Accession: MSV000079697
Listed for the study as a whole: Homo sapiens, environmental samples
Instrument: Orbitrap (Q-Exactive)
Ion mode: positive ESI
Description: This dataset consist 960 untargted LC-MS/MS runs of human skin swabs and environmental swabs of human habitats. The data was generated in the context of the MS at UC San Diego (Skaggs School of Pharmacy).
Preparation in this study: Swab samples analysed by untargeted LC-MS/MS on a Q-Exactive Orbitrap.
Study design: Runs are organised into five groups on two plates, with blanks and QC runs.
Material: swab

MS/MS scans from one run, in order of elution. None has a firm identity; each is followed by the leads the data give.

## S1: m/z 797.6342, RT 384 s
75.045 5 C3H7O2+
89.060 13
91.076 2
95.086 3
109.101 5 C8H13+
113.098 4
115.112 3
127.112 2
129.091 15 C7H13O2+
131.107 100 C7H15O2+
132.110 7
143.107 7 C8H15O2+
145.122 20 C8H17O2+
149.117 28 C7H17O3+
163.133 5 C8H19O3+
203.164 13 C11H23O3+
217.179 3
221.175 11 C11H25O4+
275.222 4 C15H31O4+
293.232 6 C15H33O5+
447.347 7
Identity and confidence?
Best ion formula, uncertain: C43H89O12+. This ion alone may not settle the call.

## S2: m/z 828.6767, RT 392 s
85.065 3
89.060 18
91.076 6 C4H11O2+
103.076 4
109.102 8 C8H13+
127.112 5 C8H15O+
129.127 5 C8H17O+
143.107 16 C8H15O2+
145.122 100 C8H17O2+
146.126 8
163.133 30 C8H19O3+
164.138 2
217.180 22 C12H25O3+
218.183 3
235.190 13 C12H27O4+
289.237 11 C16H33O4+
307.248 9 C16H35O5+
361.295 3
379.304 4
447.346 7 C28H47O4+
705.512 7
749.538 3
What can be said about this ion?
Best ion formula, uncertain: C44H94NO12+. This scan alone may not settle the call.

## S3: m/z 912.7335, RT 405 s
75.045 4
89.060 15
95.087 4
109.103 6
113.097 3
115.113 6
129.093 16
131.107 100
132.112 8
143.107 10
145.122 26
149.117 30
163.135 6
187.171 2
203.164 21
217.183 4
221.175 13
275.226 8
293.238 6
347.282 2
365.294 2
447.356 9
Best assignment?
By mass alone: 149.117 C7H17O3+, 145.122 C8H17O2+, 143.107 C8H15O2+, 131.107 C7H15O2+, 89.060 C4H9O2+.

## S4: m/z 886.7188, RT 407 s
75.045 4 C3H7O2+
89.060 12
95.086 4
109.101 6 C8H13+
113.096 4
115.112 5 C7H15O+
127.112 3
129.091 15 C7H13O2+
131.107 100 C7H15O2+
132.110 8
143.107 9 C8H15O2+
145.122 29 C8H17O2+
149.117 27 C7H17O3+
163.133 7 C8H19O3+
203.164 23 C11H23O3+
217.180 6 C12H25O3+
221.174 13 C11H25O4+
275.221 10 C15H31O4+
293.232 8 C15H33O5+
347.279 4 C19H39O5+
365.290 4 C19H41O6+
447.346 4
What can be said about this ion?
Ion C47H100NO13+, likely [M+NH4]+ of C47H96O13; structure open. Likely class: Organooxygen compounds. This scan alone may not settle the call.

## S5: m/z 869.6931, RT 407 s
75.045 4
83.086 2
89.060 18
95.087 5
109.102 6 C8H13+
113.098 5
115.113 5
129.091 17 C7H13O2+
131.107 100 C7H15O2+
132.110 6
143.107 8 C8H15O2+
145.122 22 C8H17O2+
149.117 31 C7H17O3+
163.135 5
203.164 16 C11H23O3+
217.183 4
221.175 11 C11H25O4+
275.222 6 C15H31O4+
293.232 6 C15H33O5+
447.348 9 C28H47O4+
448.357 3
Annotation?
Best ion formula, uncertain: C47H97O13+. This ion alone may not settle the call.

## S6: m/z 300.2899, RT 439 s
80.949 1
81.046 1
85.102 3
91.925 1
104.071 22 C4H10NO2+
107.968 1
109.077 1
112.088 1
121.077 1
122.072 1
137.084 1
150.104 1
151.099 1
152.878 1
177.218 1
187.099 1
190.111 1
193.122 1
238.746 1
240.236 4
245.945 1
300.289 100 C18H38NO2+ (precursor)
Which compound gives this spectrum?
Best ion formula, uncertain: C18H38NO2+.

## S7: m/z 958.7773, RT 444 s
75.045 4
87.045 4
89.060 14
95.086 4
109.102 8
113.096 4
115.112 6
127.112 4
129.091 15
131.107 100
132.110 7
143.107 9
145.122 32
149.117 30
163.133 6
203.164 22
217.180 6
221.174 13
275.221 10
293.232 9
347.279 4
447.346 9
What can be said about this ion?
By mass alone: 163.133 C8H19O3+, 149.117 C7H17O3+, 145.122 C8H17O2+, 143.107 C8H15O2+, 131.107 C7H15O2+, 129.091 C7H13O2+, 115.112 C7H15O+, 109.102 C8H13+, 89.060 C4H9O2+.

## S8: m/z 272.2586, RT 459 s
83.061 1
97.066 1 C6H9O+
104.071 23 C4H10NO2+
109.077 2
110.073 2
112.088 2
122.072 3
124.089 3
136.088 2
137.084 1
149.084 1
149.096 1
150.105 5
163.099 3
165.010 3
174.011 3
190.110 2
230.142 3
232.072 2
233.077 1
254.251 2
272.258 100 C16H34NO2+ (precursor)
Annotation?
Best ion formula, uncertain: C16H34NO2+. This scan alone may not settle the call.

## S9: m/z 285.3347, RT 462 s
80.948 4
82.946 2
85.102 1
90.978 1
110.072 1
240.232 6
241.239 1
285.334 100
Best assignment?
Best ion formula, uncertain: C19H42N+. What was isolated is the M+1 isotope of that ion.

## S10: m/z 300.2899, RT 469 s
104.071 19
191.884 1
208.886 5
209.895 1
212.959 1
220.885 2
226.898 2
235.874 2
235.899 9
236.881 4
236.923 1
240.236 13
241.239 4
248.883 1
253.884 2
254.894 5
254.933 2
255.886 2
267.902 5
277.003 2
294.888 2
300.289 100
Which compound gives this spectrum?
Best ion formula, uncertain: C18H38NO2+. This scan alone may not settle the call.
